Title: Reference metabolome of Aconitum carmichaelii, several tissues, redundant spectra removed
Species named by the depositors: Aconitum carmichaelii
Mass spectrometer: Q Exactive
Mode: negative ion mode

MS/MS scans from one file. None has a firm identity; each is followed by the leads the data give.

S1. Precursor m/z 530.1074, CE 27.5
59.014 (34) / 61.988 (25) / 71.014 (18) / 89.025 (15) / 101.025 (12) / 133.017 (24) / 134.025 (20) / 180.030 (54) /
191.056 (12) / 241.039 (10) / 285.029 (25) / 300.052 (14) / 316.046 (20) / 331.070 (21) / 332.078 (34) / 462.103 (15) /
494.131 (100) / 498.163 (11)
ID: Tentative composition C26H26Cl2N3O3S-.
Fragment ions: m/z 59.014 C2H3O2- | m/z 71.014 C3H3O2- | m/z 89.025 C3H5O3- | m/z 101.025 C4H5O3- | m/z 133.017 C4H6ClN2O- | m/z 134.025 C7H4NO2- | m/z 241.039 C10H10ClN2O3- | m/z 285.029 C14H15Cl2S- | m/z 300.052 C15H18Cl2S-• | m/z 331.070 C16H21Cl2OS- | m/z 494.131 C26H25ClN3O3S- (HCl lost)

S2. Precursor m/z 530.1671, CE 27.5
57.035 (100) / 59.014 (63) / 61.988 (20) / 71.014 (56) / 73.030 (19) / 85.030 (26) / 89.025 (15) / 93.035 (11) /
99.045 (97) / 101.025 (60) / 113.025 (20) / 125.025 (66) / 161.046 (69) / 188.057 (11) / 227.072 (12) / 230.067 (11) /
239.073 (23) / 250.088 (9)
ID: Tentative composition C26H28NO11-.
Fragment ions: m/z 57.035 C3H5O- | m/z 59.014 C2H3O2- | m/z 71.014 C3H3O2- | m/z 73.030 C3H5O2- | m/z 85.030 C4H5O2- | m/z 89.025 C3H5O3- | m/z 93.035 C6H5O- | m/z 99.045 C5H7O2- | m/z 101.025 C4H5O3- | m/z 113.025 C5H5O3- | m/z 125.025 C6H5O3- | m/z 161.046 C6H9O5- | m/z 188.057 C7H10NO5- | m/z 227.072 C14H11O3- | m/z 230.067 C9H12NO6- | m/z 239.073 C15H11O3- | m/z 250.088 C16H12NO2-

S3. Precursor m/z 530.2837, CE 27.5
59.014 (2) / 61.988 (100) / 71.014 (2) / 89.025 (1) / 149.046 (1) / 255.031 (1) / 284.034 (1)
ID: Candidate ion formulas, none certain: C22H44NO13- (score 0.31, explains 100%).

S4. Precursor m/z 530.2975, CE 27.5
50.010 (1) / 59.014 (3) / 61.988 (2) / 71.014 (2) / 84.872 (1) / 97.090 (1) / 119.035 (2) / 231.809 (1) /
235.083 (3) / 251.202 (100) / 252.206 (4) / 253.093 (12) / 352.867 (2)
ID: Candidate ion formulas, none certain: C26H44NO10- (score 0.82, explains 77%). If C26H44NO10-: main product ions: 253.093 C9H17O8-, 251.202 C16H27O2-.

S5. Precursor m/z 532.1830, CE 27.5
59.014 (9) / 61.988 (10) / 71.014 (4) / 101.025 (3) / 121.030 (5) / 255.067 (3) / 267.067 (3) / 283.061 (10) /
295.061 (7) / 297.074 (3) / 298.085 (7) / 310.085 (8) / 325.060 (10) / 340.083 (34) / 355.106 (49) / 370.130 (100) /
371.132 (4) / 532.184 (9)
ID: Tentative composition C26H30NO11-.
Fragment ions: m/z 59.014 C2H3O2- | m/z 71.014 C3H3O2- | m/z 121.030 C7H5O2- | m/z 283.061 C16H11O5- | m/z 295.061 C17H11O5- | m/z 325.060 C17H11NO6-• | m/z 340.083 C18H14NO6- | m/z 355.106 C19H17NO6-• | m/z 370.130 C20H20NO6- | m/z 532.184 C26H30NO11- precursor

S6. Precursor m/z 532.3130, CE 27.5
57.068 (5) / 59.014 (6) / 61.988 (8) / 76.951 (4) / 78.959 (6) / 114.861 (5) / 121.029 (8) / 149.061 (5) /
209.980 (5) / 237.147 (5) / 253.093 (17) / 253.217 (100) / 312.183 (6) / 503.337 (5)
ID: Candidate ion formulas, none certain: C26H46NO10- (score 0.82, explains 68%). If C26H46NO10-: peaks explained: 312.183 C16H26NO5-, 253.217 C16H29O2-, 253.093 C9H17O8-, 149.061 C9H9O2-, 121.029 C7H5O2-, 59.014 C2H3O2-.

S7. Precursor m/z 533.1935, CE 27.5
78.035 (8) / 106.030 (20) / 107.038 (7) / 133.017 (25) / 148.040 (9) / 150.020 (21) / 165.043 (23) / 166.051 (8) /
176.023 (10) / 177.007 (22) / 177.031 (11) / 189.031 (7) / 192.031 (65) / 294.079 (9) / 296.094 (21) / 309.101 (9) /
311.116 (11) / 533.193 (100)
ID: Low-mass fragments fit 78.035 C5H4N-. Candidate ion formulas, none certain: C29H29N2O8- (score 0.08, explains 100%).

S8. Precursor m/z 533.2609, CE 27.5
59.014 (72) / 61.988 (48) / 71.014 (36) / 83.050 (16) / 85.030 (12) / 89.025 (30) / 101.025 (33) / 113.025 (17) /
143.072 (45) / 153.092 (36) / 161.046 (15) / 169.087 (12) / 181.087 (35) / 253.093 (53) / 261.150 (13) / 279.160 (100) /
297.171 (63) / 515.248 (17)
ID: Tentative composition C25H41O12-.
Fragment ions: m/z 59.014 C2H3O2- | m/z 71.014 C3H3O2- | m/z 83.050 C5H7O- | m/z 85.030 C4H5O2- | m/z 89.025 C3H5O3- | m/z 101.025 C4H5O3- | m/z 113.025 C5H5O3- | m/z 143.072 C7H11O3- | m/z 153.092 C9H13O2- | m/z 161.046 C6H9O5- | m/z 169.087 C9H13O3- | m/z 181.087 C10H13O3- | m/z 253.093 C9H17O8- | m/z 261.150 C16H21O3- | m/z 279.160 C16H23O4- | m/z 297.171 C16H25O5- | m/z 515.248 C25H39O11- (H2O lost)

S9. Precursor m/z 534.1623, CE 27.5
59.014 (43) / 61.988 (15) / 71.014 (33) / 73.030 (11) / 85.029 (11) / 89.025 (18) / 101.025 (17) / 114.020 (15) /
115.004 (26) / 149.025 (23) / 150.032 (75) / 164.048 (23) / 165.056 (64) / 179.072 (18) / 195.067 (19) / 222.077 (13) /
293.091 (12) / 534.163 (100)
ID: Candidate ion formulas, none certain: C25H28NO12- (score 0.82, explains 100%). If C25H28NO12-: fragments: 222.077 C11H12NO4-, 195.067 C10H11O4-, 179.072 C10H11O3-, 165.056 C9H9O3-, 149.025 C8H5O3-, 115.004 C4H3O4-, 114.020 C4H4NO3-, 101.025 C4H5O3-, 89.025 C3H5O3-, 85.029 C4H5O2-, 73.030 C3H5O2-, 71.014 C3H3O2-, 59.014 C2H3O2-.

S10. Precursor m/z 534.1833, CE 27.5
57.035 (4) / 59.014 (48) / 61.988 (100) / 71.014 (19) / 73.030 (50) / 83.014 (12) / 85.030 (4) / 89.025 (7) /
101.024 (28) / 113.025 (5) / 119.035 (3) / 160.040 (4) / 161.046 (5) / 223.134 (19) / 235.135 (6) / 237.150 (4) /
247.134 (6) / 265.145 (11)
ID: Candidate ion formulas, none certain: C22H32NO14- (score 0.86, explains 97%); C23H36NO9S2- (score 0.11, explains 100%). If C22H32NO14-: fragments: 265.145 C15H21O4-, 247.134 C15H19O3-, 237.150 C14H21O3-, 235.135 C14H19O3-, 223.134 C13H19O3-, 161.046 C6H9O5-, 113.025 C5H5O3-, 101.024 C4H5O3-, 89.025 C3H5O3-, 83.014 C4H3O2-, 73.030 C3H5O2-, 71.014 C3H3O2-, 59.014 C2H3O2-, 57.035 C3H5O-.

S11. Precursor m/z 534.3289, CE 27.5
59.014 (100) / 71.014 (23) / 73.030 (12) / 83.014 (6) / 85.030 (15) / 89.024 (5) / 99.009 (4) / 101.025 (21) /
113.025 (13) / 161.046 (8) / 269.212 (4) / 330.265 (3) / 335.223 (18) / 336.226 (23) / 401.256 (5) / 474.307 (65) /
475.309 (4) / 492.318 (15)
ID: Tentative composition C26H48NO10-.
Fragment ions: m/z 59.014 C2H3O2- | m/z 71.014 C3H3O2- | m/z 73.030 C3H5O2- | m/z 83.014 C4H3O2- | m/z 85.030 C4H5O2- | m/z 89.024 C3H5O3- | m/z 101.025 C4H5O3- | m/z 113.025 C5H5O3- | m/z 161.046 C6H9O5- | m/z 269.212 C16H29O3- | m/z 401.256 C21H37O7- | m/z 474.307 C24H44NO8- (C2H4O2 lost) | m/z 492.318 C24H46NO9- (C2H2O lost)

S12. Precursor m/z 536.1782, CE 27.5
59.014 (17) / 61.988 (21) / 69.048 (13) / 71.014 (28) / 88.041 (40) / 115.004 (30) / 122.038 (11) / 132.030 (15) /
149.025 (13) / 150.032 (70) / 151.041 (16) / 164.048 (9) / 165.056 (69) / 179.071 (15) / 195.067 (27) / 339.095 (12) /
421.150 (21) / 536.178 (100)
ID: Candidate ion formulas, none certain: C25H30NO12- (score 0.64, explains 96%). If C25H30NO12-: fragment formulas: 421.150 C21H25O9-, 195.067 C10H11O4-, 179.071 C10H11O3-, 165.056 C9H9O3-, 151.041 C8H7O3-, 149.025 C8H5O3-, 132.030 C4H6NO4-, 115.004 C4H3O4-, 88.041 C3H6NO2-, 71.014 C3H3O2-, 59.014 C2H3O2-.

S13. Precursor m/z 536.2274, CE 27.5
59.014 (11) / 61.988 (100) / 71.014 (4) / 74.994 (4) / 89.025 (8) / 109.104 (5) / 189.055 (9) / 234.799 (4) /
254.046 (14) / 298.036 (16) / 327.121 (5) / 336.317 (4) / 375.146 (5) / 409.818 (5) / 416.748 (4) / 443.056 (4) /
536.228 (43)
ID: Low-mass fragments fit 89.025 C3H5O3-, 59.014 C2H3O2-. Candidate ion formulas, none certain: C30H34NO8- (score 0.29, explains 65%).

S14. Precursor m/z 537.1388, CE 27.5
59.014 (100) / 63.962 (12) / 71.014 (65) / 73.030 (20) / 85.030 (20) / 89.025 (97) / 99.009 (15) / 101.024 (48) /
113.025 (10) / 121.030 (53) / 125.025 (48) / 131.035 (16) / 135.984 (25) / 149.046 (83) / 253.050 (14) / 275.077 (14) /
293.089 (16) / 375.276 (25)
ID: Candidate ion formulas, none certain: C28H25O11- (score 0.65, explains 88%). The first would be C28H26O11 as [M-H]-. If C28H25O11-: fragments: 275.077 C11H15O8-, 253.050 C15H9O4-, 149.046 C5H9O5-, 131.035 C5H7O4-, 125.025 C6H5O3-, 121.030 C7H5O2-, 113.025 C5H5O3-, 101.024 C4H5O3-, 99.009 C4H3O3-, 89.025 C3H5O3-, 85.030 C4H5O2-, 73.030 C3H5O2-, 71.014 C3H3O2-, 59.014 C2H3O2-.

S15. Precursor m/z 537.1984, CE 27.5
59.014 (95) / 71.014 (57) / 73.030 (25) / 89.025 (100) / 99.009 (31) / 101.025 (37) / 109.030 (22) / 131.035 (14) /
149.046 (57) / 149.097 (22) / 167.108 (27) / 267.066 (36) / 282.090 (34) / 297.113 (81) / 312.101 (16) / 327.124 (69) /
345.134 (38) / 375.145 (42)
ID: [M-H]- of C26H34O12; a weak lead is COc1cc(C(O)C2COC(c3ccc(OC4OC(CO)C(O)C(O)C4O)c(OC)c3)C2CO)ccc1O or something close to it.
Fragment ions: m/z 59.014 C2H3O2- | m/z 71.014 C3H3O2- | m/z 73.030 C3H5O2- | m/z 89.025 C3H5O3- | m/z 99.009 C4H3O3- | m/z 101.025 C4H5O3- | m/z 109.030 C6H5O2- | m/z 131.035 C5H7O4- | m/z 149.046 C5H9O5- | m/z 149.097 C10H13O- | m/z 167.108 C10H15O2- | m/z 267.066 C16H11O4- | m/z 282.090 C17H14O4-• | m/z 297.113 C18H17O4- | m/z 312.101 C18H16O5-• | m/z 327.124 C19H19O5- | m/z 345.134 C19H21O6- | m/z 375.145 C20H23O7-
